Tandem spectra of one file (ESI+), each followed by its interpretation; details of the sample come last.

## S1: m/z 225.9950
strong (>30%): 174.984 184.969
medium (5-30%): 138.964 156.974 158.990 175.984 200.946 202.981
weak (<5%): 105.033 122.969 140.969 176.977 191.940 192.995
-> Likely inorganic or metal-containing ion. (p = 0.80). tR 4.4 min.

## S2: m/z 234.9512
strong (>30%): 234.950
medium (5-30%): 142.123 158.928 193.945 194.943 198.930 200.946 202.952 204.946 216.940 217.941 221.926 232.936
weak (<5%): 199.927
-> Likely inorganic or metal-containing ion. (p = 0.80). tR 4.3 min.

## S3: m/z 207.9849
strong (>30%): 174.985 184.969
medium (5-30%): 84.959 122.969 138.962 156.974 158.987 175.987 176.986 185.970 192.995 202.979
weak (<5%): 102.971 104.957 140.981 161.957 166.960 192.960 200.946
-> Likely inorganic or metal-containing ion. (p = 0.80). tR 4.2 min.

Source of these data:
Organism or sample type: Mus musculus
Acquired on: impact
Preparation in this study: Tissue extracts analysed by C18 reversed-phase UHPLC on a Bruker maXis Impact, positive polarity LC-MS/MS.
This injection: treatment: GBS colonization; material: cervix; method: C18 RP-UHPLC positive maXis Impact
Accession: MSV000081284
